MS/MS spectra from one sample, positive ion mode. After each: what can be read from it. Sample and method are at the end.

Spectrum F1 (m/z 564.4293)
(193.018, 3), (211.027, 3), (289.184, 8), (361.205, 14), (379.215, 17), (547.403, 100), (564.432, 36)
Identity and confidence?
Tentatively Propanoic acid, 3,3'-sulfonylbis-, didodecyl ester, CCCCCCCCCCCCOC(=O)CCS(=O)(=O)CCC(=O)OCCCCCCCCCCCC or a related isomer (C30H58O6S, [M+NH4]+). Elutes at 16.7 min.
Chance of each structure for C30H58O6S [M+NH4]+: Propanoic acid, 3,3'-sulfonylbis-, didodecyl ester, CCCCCCCCCCCCOC(=O)CCS(=O)(=O)CCC(=O)OCCCCCCCCCCCC 0.60; none of these 0.40
Assigned peaks: 289.184: C15H29O3S+; 379.215: C18H35O6S+; 547.403: C30H59O6S+ loss of NH3; 564.432: C30H62NO6S+ (precursor)

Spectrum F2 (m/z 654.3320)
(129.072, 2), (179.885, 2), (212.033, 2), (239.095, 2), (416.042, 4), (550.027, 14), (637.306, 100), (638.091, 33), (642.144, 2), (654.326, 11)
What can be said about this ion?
Tentative composition C33H54NO8P2+. A better scan would help confirm this. Elutes at 16.7 min.
Chance of each structure for C33H50O8P2 [M+NH4]+: CC(C)(C)c1ccc(OP2(=O)OCC3(CO2)COP(=O)(Oc2ccc(C(C)(C)C)cc2C(C)(C)C)OC3)c(C(C)(C)C)c1 0.39; none of these 0.61
Assigned peaks: 637.306: C33H51O8P2+ loss of NH3; 654.326: C33H54NO8P2+ (precursor)

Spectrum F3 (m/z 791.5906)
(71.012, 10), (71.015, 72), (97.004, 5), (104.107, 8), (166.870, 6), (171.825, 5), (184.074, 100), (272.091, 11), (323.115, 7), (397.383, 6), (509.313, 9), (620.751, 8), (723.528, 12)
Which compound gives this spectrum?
Neutral losses: C5H8 to 723.528. Low-mass fragments fit 104.107 C5H14NO+. Formula: undetermined. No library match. Elutes at 16.7 min.

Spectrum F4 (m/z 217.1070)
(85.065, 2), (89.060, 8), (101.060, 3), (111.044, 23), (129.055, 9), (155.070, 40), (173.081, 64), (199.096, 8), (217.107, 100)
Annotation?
[M+H]+ of C10H16O5; best candidate, uncertain: Lactone G (AA-DEG), O=C1CCCCC(=O)OCCOCCO1. Elutes at 16.8 min.
Chance of each structure for C10H16O5 [M+H]+: Lactone G (AA-DEG), O=C1CCCCC(=O)OCCOCCO1 0.62; none of these 0.38
Assigned peaks: 89.060: C4H9O2+; 101.060: C5H9O2+; 111.044: C6H7O2+; 129.055: C6H9O3+ loss of C4H8O2; 155.070: C8H11O3+ loss of C2H6O2; 173.081: C8H13O4+ loss of C2H4O; 199.096: C10H15O4+ loss of H2O; 217.107: C10H17O5+ (precursor)

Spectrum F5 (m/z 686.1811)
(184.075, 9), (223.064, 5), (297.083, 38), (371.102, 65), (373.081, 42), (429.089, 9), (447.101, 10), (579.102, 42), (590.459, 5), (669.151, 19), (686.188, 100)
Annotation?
Likely siloxane background ion. A better scan would help confirm this. Elutes at 16.8 min.

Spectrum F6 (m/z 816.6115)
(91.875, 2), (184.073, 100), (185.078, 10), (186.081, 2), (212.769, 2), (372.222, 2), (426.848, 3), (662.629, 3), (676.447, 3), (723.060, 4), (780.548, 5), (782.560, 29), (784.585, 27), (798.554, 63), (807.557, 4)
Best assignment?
Tentative composition C45H87NO9P+. A better scan would help confirm this. Elutes at 16.8 min.
Assigned peaks: 784.585: C44H83NO8P+ loss of CH4O

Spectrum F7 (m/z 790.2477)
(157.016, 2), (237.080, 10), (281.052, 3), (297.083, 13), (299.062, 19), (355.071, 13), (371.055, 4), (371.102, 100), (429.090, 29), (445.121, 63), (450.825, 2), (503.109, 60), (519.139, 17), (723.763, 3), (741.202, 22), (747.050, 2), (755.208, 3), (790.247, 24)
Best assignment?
Likely siloxane background ion. Elutes at 16.9 min.

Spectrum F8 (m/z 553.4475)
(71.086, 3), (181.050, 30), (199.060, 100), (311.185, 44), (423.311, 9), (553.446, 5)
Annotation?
Likely formula C33H60O6 ([M+H]+, ion C33H61O6+). Elutes at 17.0 min.
Chance of each structure for C33H60O6 [M+H]+: tris(2-ethylhexyl) cyclohexane-1,2,4-tricarboxylate, CCCCC(CC)COC(=O)C1CCC(C(=O)OCC(CC)CCCC)C(C(=O)OCC(CC)CCCC)C1 0.18; tris(2-ethylhexyl) cyclohexane-1,2,3-tricarboxylate, CCCCC(CC)COC(=O)C1CCCC(C(=O)OCC(CC)CCCC)C1C(=O)OCC(CC)CCCC 0.06; trioctyl cyclohexane-1,3,5-tricarboxylate, CCCCCCCCOC(=O)C1CC(C(=O)OCCCCCCCC)CC(C(=O)OCCCCCCCC)C1 0.04; tris(2-ethylhexyl) cyclohexane-1,3,5-tricarboxylate, CCCCC(CC)COC(=O)C1CC(C(=O)OCC(CC)CCCC)CC(C(=O)OCC(CC)CCCC)C1 0.04; tris(6-methylheptyl) cyclohexane-1,3,5-tricarboxylate, CC(C)CCCCCOC(=O)C1CC(C(=O)OCCCCCC(C)C)CC(C(=O)OCCCCCC(C)C)C1 0.03; none of these 0.65
Assigned peaks: 181.050: C9H9O4+; 199.060: C9H11O5+; 311.185: C17H27O5+; 423.311: C25H43O5+; 553.446: C33H61O6+ (precursor)

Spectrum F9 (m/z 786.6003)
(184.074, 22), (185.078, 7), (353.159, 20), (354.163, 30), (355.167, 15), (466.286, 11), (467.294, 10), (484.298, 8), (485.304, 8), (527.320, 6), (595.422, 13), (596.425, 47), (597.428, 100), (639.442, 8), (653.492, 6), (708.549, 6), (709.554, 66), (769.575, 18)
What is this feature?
Tentative composition C44H85NO8P+. A better scan would help confirm this. Elutes at 17.0 min.
Assigned peaks: 355.167: C18H28O5P+; 485.304: C26H46O6P+; 597.428: C34H62O6P+; 653.492: C38H70O6P+; 709.554: C42H78O6P+ loss of C2H7NO2; 769.575: C44H82O8P+ loss of NH3

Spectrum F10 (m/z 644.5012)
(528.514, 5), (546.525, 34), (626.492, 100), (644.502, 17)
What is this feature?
Probably CerP 36:2;O2, C36H70NO6P, as [M+H]+. A better scan would help confirm this. Elutes at 17.0 min.
Assigned peaks: 546.525: C36H68NO2+ loss of H3PO4; 626.492: C36H69NO5P+ loss of H2O; 644.502: C36H71NO6P+ (precursor)

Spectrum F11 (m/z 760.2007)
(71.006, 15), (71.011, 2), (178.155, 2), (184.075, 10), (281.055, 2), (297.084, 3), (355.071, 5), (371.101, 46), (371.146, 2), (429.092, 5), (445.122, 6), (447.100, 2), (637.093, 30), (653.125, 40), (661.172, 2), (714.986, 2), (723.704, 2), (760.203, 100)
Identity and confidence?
Likely siloxane background ion. A better scan would help confirm this. Elutes at 17.0 min.

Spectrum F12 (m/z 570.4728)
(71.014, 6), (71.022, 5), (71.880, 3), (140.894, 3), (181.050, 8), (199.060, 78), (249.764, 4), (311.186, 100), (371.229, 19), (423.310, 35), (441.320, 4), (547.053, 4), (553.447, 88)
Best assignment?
Candidate ion formulas, none certain: C31H65NNaO6+ (68% of fragment height). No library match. Elutes at 17.1 min.

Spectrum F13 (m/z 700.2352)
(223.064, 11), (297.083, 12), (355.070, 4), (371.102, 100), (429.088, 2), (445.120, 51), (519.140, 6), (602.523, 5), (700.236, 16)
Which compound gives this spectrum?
Likely siloxane background ion. Elutes at 17.3 min.

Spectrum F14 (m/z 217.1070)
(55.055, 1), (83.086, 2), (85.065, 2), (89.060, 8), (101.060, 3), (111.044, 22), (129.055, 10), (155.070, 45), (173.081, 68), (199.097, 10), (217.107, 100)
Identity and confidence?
[M+H]+ of C10H16O5; best candidate, uncertain: Lactone G (AA-DEG), O=C1CCCCC(=O)OCCOCCO1. Elutes at 17.4 min.
Chance of each structure for C10H16O5 [M+H]+: Lactone G (AA-DEG), O=C1CCCCC(=O)OCCOCCO1 0.62; none of these 0.38
Assigned peaks: 89.060: C4H9O2+; 101.060: C5H9O2+; 111.044: C6H7O2+; 129.055: C6H9O3+ loss of C4H8O2; 155.070: C8H11O3+ loss of C2H6O2; 173.081: C8H13O4+ loss of C2H4O; 199.097: C10H15O4+ loss of H2O; 217.107: C10H17O5+ (precursor)

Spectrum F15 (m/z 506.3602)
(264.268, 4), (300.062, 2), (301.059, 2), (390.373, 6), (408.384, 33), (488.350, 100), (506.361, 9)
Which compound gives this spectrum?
Likely formula C26H52NO6P ([M+H]+, ion C26H53NO6P+). Class: Sphingolipids. Elutes at 17.5 min.
Assigned peaks: 264.268: C18H34N+; 408.384: C26H50NO2+ loss of H3PO4; 488.350: C26H51NO5P+ loss of H2O; 506.361: C26H53NO6P+ (precursor)

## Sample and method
Instrument: Q Exactive
Sample: material: lipid standard mix; run type: standard
Study: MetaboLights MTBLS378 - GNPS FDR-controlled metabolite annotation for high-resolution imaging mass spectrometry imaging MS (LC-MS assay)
